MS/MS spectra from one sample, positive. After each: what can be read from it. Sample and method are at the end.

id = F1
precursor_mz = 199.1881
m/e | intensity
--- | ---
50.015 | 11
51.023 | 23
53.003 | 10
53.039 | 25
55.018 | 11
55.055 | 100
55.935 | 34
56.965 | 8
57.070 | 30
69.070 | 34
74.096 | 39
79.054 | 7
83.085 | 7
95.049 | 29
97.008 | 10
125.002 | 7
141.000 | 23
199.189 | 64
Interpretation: Likely formula C12H23NO ([M+H]+, ion C12H24NO+). The selected precursor is its M+1 isotope peak. (p = 0.92). tR 614 s.

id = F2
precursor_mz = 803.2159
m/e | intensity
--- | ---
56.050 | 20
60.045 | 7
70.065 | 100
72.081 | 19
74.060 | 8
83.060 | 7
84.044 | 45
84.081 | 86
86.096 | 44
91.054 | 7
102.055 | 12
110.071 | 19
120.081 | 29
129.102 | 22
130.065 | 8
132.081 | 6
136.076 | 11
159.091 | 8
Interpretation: Small ions: 159.091 C10H11N2+, 136.076 C8H10NO+, 132.081 C9H10N+, 130.065 C9H8N+, 129.102 C6H13N2O+, 120.081 C8H10N+, 110.071 C5H8N3+, 102.055 C4H8NO2+, 91.054 C7H7+, 86.096 C5H12N+, 84.081 C5H10N+, 84.044 C4H6NO+, 83.060 C4H7N2+, 74.060 C3H8NO+, 72.081 C4H10N+, 70.065 C4H8N+, 60.045 C2H6NO+, 56.050 C3H6N+. Often a marker: 120.081 (phenylalanine immonium), 110.071 (histidine immonium), 86.096 (leucine or isoleucine immonium); isomers are possible. tR 614 s.

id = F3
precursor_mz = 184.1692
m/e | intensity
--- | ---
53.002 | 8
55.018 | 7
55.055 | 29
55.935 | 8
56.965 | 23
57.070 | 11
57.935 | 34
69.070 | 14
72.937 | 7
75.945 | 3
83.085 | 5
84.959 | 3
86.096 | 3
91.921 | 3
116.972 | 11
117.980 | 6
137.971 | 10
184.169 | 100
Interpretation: Ion formula probably C11H22NO+. tR 614 s.

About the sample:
Source: Homo sapiens
Mass spectrometer: Q Exactive
Sample: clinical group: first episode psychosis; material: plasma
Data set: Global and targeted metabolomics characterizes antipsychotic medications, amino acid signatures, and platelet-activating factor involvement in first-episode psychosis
